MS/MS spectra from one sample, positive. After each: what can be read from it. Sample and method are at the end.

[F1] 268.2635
268.2635:100[C17H34NO+ (precursor)] 90.9773:26 238.2528:16[C16H32N+] 158.9647:12 250.2534:11[C17H32N+] 81.0707:6[C6H9+] 83.0861:5[C6H11+] 93.0704:5[C7H9+] 95.0863:4[C7H11+] 121.1013:4[C9H13+] 79.0549:3[C6H7+] 97.0648:2[C6H9O+] 97.1020:2[C7H13+] 245.1353:2 214.0769:2 109.1013:2[C8H13+]
Annotation: Ion formula C17H34NO+; adduct and structure open. Estimated probability 0.99. Retention 8.6 min.

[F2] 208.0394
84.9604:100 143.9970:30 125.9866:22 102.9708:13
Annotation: Probably not a sample metabolite as such: calcium adduct ion, CaC7H10N3O2+. Estimated probability 0.80. Retention 9.0 min.

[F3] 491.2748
491.2748:100[C22H45NaO8P+ (precursor)] 176.9926:57[C3H7NaO5P+] 251.0293:44[C6H13NaO7P+] 195.0033:21[C3H9NaO6P+] 399.2276:19[C19H37NaO5P+] 417.2382:3[C19H39NaO6P+] 473.2639:3[C22H43NaO7P+] 337.2717:2[C19H38NaO3+] 115.0371:2
Annotation: Probably LPG O-16:1, C22H45O8P, as [M+Na]+. Estimated probability 0.70. Retention 9.8 min.

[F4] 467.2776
313.2740:100[C19H37O3+] 155.0106:45[C3H8O5P+] 95.0861:14[C7H11+] 98.9848:12[H4O4P+] 449.2655:11 85.1018:10[C6H13+] 81.0706:8[C6H9+] 109.1016:7[C8H13+] 83.0862:7[C6H11+] 136.9998:5[C3H6O4P+] 262.9239:5 123.1173:4[C9H15+] 239.2377:4 194.9357:3
Annotation: Best ion formula, uncertain: C22H44O8P+. Estimated probability 0.68. Retention 9.6 min.

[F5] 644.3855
285.2426:100[C17H33O3+] 211.2058:23[C14H27O+] 303.2533:21[C17H35O4+] 85.0291:13[C4H5O2+] 95.0861:10[C7H11+] 91.0396:10[C3H7O3+] 145.0499:9[C6H9O4+] 163.0601:8[C6H11O5+] 109.1016:7[C8H13+] 85.1019:7[C6H13+] 97.0290:7[C5H5O2+] 127.0395:6[C6H7O3+] 81.0705:5[C6H9+] 229.2168:4[C14H29O2+] 123.1173:4 97.1017:4 111.1173:3
Annotation: Best ion formula, uncertain: C29H58NO14+. Retention 8.8 min.

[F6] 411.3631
189.1276:100[C13H17O+] 149.0963:61[C10H13O+] 175.1121:28[C12H15O+] 411.3635:20[C29H47O+ (precursor)] 203.1431:15[C14H19O+] 84.0816:8 174.1046:4 83.0863:3 95.0862:3 81.0707:3
Annotation: Tentatively CC(C)=CCCC(C)CCCC(C)=CCCC1(C)CCc2cc(C)c(C)c(C)c2O1 or a related isomer (C29H46O, [M+H]+). Estimated probability 0.51. Retention 9.5 min.
Candidates, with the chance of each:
  CC(C)=CCCC(C)CCCC(C)=CCCC1(C)CCc2cc(C)c(C)c(C)c2O1 as [M+H]+: 9%
  CC(C)=CCCC(C)CCCC(C)CCCC1(C)CCc2c(C)c(O)c(C)c(C)c2O1 as [M+H-H2O]+: 6%
  CC(C)=CCCC(C)CCCC(C)=CCCC1(C)CCc2c(C)cc(C)c(C)c2O1 as [M+H]+ (in silico): 3%
  none of these: 82%

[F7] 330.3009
330.3018:100[C19H40NO3+ (precursor)] 90.9772:64 282.2790:39[C18H36NO+] 220.9347:31 312.2897:18[C19H38NO2+] 294.2800:17[C19H36NO+] 300.2905:14[C18H38NO2+] 264.2689:8[C18H34N+] 130.0868:7[C6H12NO2+] 266.2844:7[C18H36N+] 95.0859:7[C7H11+] 256.2631:6 86.0609:6[C4H8NO+] 81.0706:6[C6H9+] 106.8853:4
Annotation: Ion formula C19H40NO3+; adduct and structure open. Estimated probability 0.98. Retention 9.2 min.

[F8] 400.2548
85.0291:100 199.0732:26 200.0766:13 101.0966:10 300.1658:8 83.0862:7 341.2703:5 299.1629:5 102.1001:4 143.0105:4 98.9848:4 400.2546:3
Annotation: Small ions: 101.0966 C6H13O+, 85.0291 C4H5O2+, 83.0862 C6H11+. Formula candidates: C17H38NO9+ 0.22. Retention 9.7 min.

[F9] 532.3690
532.3688:100[C29H50N5O2S+ (precursor)] 201.0695:34[C8H13N2O2S+] 81.0706:23[C6H9+] 260.1180:8 95.0862:7[C7H11+] 243.0919:6 155.0813:4[C7H11N2O2+] 137.1326:4[C10H17+] 121.1017:3[C9H13+] 200.0861:3[C8H14N3OS+] 515.3436:3[C29H47N4O2S+] 226.1301:2[C9H16N5O2+] 107.0859:2[C8H11+] 100.0875:2[C4H10N3+] 93.0705:2[C7H9+] 79.0548:2[C6H7+] 210.1115:2 213.1227:2
Annotation: Ion C29H50N5O2S+, likely [M+H]+ of C29H49N5O2S; structure open. Estimated probability 0.82. Retention 9.3 min.
Candidates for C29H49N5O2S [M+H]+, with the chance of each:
  CC(C)=CCCC(C)=CCCC(C)=CCCC(C)=CCSCC1NC(=O)C(CCCN=C(N)N)NC1=O (in silico): 10%
  none of these: 90%

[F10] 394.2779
81.0706:100[C6H9+] 122.0274:87[C3H8NO2S+] 95.0861:74[C7H11+] 109.1017:66[C8H13+] 121.1016:54[C9H13+] 149.1328:50[C11H17+] 107.0860:46[C8H11+] 123.1172:40[C9H15+] 135.1171:33[C10H15+] 93.0705:30[C7H9+] 163.1483:18[C12H19+] 137.1328:15[C10H17+] 177.1640:12[C13H21+] 191.1794:11[C14H23+] 147.1172:11[C11H15+] 119.0862:11[C9H11+] 161.1328:10[C12H17+] 97.1018:10[C7H13+]
Annotation: [M+H]+ of C23H39NO2S; best candidate, uncertain: S-geranylgeranyl-cysteine, CC(C)=CCCC(C)=CCCC(C)=CCCC(C)=CCSCC(N)C(=O)O. Class: Prenol lipids. Estimated probability 0.59. Retention 9.5 min.
Candidates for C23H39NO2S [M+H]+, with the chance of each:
  S-geranylgeranyl-cysteine, CC(C)=CCCC(C)=CCCC(C)=CCCC(C)=CCSCC(N)C(=O)O: 59%
  CC(C)=CCCC(C)=CCC(C=C(C)CCC=C(C)C)SCC(N)C(=O)O: 6%
  CC(C)=CCCC(C)=CCCC(C)=CCCC(C)=CCNC(CS)C(=O)O: 5%
  CC(C)=CCCC(C)=CCCC(C)=CCCC(C)=CCOC(=O)C(N)CS: 3%
  none of these: 27%

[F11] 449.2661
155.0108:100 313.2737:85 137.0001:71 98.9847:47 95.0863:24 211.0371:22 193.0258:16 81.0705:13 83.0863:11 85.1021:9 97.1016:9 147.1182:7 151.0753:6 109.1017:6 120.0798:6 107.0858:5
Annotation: Small ions: 109.1017 C8H13+, 107.0858 C8H11+, 97.1016 C7H13+, 95.0863 C7H11+, 85.1021 C6H13+, 83.0863 C6H11+, 81.0705 C6H9+. Formula candidates: C22H42O7P+ 0.38. Retention 9.6 min.

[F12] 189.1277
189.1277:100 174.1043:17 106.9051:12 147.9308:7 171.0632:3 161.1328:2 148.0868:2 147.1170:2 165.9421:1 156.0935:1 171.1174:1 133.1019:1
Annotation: Best ion formula, uncertain: C13H17O+. This spectrum alone may not be enough to confirm it. Retention 9.4 min.

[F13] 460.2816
417.2380:100[C19H39NaO6P+] 176.9925:31[C3H7NaO5P+] 460.2784:20[C21H44NNaO6P+ (precursor)] 399.2258:11 120.9665:5 145.9981:4[C2H6NNaO3P+] 417.2945:4 149.0961:3 195.0026:3
Annotation: Tentatively the lipid LPE O-16:1 (C21H44NO6P, [M+Na]+). Estimated probability 0.54. Retention 9.5 min.

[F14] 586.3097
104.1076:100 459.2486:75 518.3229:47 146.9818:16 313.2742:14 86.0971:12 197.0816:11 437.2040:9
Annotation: Small ions: 104.1076 C5H14NO+, 86.0971 C5H12N+. Often a marker: 104.1076 (choline); isomers are possible. Retention 9.4 min.

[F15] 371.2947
371.2950:100[C25H39O2+ (precursor)] 161.1328:58[C12H17+] 149.0965:45[C10H13O+] 81.0706:39[C6H9+] 135.1173:37[C10H15+] 235.1698:27[C15H23O2+] 149.1327:26[C11H17+] 175.1485:25[C13H19+] 107.0863:24[C8H11+] 121.1018:23[C9H13+] 95.0862:23[C7H11+] 147.1169:22[C11H15+] 115.0759:21[C6H11O2+] 133.1013:20[C10H13+] 109.1016:19[C8H13+] 215.1796:18[C16H23+] 93.0703:18[C7H9+] 119.0858:17[C9H11+]
Annotation: Likely Methyl Deoxycholate, COC(=O)CCC(C)C1CCC2C3CCC4CC(O)CCC4(C)C3CC(O)C12C or a close isomer (C25H42O4, [M+H-2H2O]+). Class: Steroids and steroid derivatives. Estimated probability 0.83. Retention 9.2 min.
Candidates, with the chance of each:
  Methyl Deoxycholate, COC(=O)CCC(C)C1CCC2C3CCC4CC(O)CCC4(C)C3CC(O)C12C as [M+H-2H2O]+: 24%
  COC(=O)CCC(C)C1CCC2C3C(O)CC4CC(O)CCC4(C)C3CCC12C as [M+H-2H2O]+: 6%
  COC(=O)CCC(C)C1CCC2C3CCC4C=CCCC4(C)C3CC(O)C12C as [M+H-H2O]+: 5%
  COC(=O)CCC(C)C1CCC2C3CCC4CC(O)CCC4(C)C3C(O)CC12C as [M+H-2H2O]+: 5%
  CC(CCC(=O)O)C1(C)CCC2C3C(O)CC4CC(O)CCC4(C)C3CCC21C as [M+H-2H2O]+: 3%
  none of these: 57%

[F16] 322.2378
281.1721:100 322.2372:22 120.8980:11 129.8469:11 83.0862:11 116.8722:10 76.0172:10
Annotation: Best ion formula, uncertain: C19H32NO3+. Retention 9.6 min.

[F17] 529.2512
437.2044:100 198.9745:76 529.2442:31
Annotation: Formula candidates: C23H37N4O10+ 0.24; C23H47O7P2S+ 0.10. Retention 9.6 min.

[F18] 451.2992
179.0488:100 162.0221:97[C5H8NO3S+] 81.0706:53[C6H9+] 95.0861:46[C7H11+] 76.0224:44[C2H6NS+] 116.0168:27[C4H6NOS+] 144.0116:26[C5H6NO2S+] 121.1017:24[C9H13+] 109.1020:23[C8H13+] 149.1326:20[C11H17+] 107.0861:18[C8H11+] 135.1170:18[C10H15+] 137.1326:11[C10H17+] 93.0704:11[C7H9+] 123.1172:10[C9H15+] 161.1325:8[C12H17+] 105.0704:8[C8H9+] 163.1487:6[C12H19+]
Annotation: Ion C25H43N2O3S+, likely [M+H]+ of C25H42N2O3S; structure open. Estimated probability 0.77. Retention 9.4 min.
Candidates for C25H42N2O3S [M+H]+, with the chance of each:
  S-[(2E,6E,10E)-geranylgeranyl]-cysteinylglycine, CC(C)=CCCC(C)=CCCC(C)=CCCC(C)=CCSCC(N)C(=O)NCC(=O)O: 47%
  none of these: 53%

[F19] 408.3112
355.2635:100[C24H35O2+] 337.2529:44[C24H33O+] 373.2740:35[C24H37O3+] 319.2422:10[C24H31+] 408.3107:8[C24H42NO4+ (precursor)] 213.1639:6[C16H21+] 285.2213:4 227.1794:4 159.1171:3
Annotation: Likely 7alpha-hydroxy-3-oxo-5beta-cholan-24-oate, CC(CCC(=O)O)C1CCC2C3C(O)CC4CC(=O)CCC4(C)C3CCC12C or a close isomer (C24H38O4, [M+NH4]+). Estimated probability 0.82. Retention 9.0 min.
Candidates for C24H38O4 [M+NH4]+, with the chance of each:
  12alpha-hydroxy-3-oxo-5beta-cholan-24-oate, CC(CCC(=O)O)C1CCC2C3CCC4CC(=O)CCC4(C)C3CC(O)C12C: 28%
  7alpha-hydroxy-3-oxo-5beta-cholan-24-oate, CC(CCC(=O)O)C1CCC2C3C(O)CC4CC(=O)CCC4(C)C3CCC12C: 21%
  CC(CCC(=O)O)C1CCC2C3CC(=O)C4CC(O)CCC4(C)C3CCC12C: 3%
  none of these: 48%

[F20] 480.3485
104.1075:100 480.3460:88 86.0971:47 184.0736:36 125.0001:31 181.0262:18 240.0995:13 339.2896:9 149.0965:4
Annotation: Small ions: 104.1075 C5H14NO+, 86.0971 C5H12N+. Often a marker: 104.1075 (choline); isomers are possible. Retention 9.5 min.

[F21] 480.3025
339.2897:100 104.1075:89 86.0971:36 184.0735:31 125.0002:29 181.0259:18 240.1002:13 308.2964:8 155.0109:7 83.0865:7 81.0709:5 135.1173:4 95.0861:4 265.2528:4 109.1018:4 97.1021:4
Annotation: Small ions: 104.1075 C5H14NO+, 86.0971 C5H12N+. Often a marker: 104.1075 (choline); isomers are possible. Retention 9.5 min.

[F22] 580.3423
179.0488:100 162.0222:76[C5H8NO3S+] 76.0223:50[C2H6NS+] 81.0706:47[C6H9+] 233.0594:26 308.0914:25 95.0862:21[C7H11+] 116.0169:15[C4H6NOS+] 121.1015:15[C9H13+] 109.1018:15[C8H13+] 144.0116:14[C5H6NO2S+] 107.0861:10[C8H11+] 149.1326:10[C11H17+] 130.0500:9[C5H8NO3+] 93.0705:8[C7H9+] 123.1172:8[C9H15+] 137.1327:7[C10H17+] 135.1172:6[C10H15+]
Annotation: Best ion formula, uncertain: C30H50N3O6S+. Estimated probability 0.89. Retention 9.3 min.

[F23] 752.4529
308.0913:100[C10H18N3O6S+] 179.0487:65[C5H11N2O3S+] 165.0912:41[C10H13O2+] 162.0222:40[C5H8NO3S+] 233.0593:22[C8H13N2O4S+] 76.0222:20[C2H6NS+] 427.3567:7 144.0121:6[C5H6NO2S+] 130.0502:5[C5H8NO3+] 116.0169:4[C4H6NOS+] 215.0493:4
Annotation: Ion C39H66N3O9S+, likely [M+H]+ of C39H65N3O9S; structure open. Estimated probability 0.85. Retention 9.4 min.

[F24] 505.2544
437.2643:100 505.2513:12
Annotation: Formula candidates: C26H37N2O8+ 0.27. Retention 9.0 min.

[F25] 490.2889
447.2490:100[C20H41NaO7P+] 327.2894:25[C20H39O3+] 429.2373:24[C20H39NaO6P+] 490.2897:21[C22H46NNaO7P+ (precursor)] 120.9663:12 195.0034:7[C3H9NaO6P+] 310.3669:4
Annotation: Tentatively the lipid LPE 17:0 (C22H46NO7P, [M+Na]+). Estimated probability 0.97. Retention 9.5 min.

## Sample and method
Organism: Mus musculus
Acquired on: Q Exactive
Study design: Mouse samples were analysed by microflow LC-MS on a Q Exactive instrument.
Preparation in this study: Microflow LC on a Q Exactive.
Method: microflow LC, Q Exactive
Data set: 07192021 samples QE data
Keywords: mouse
MassIVE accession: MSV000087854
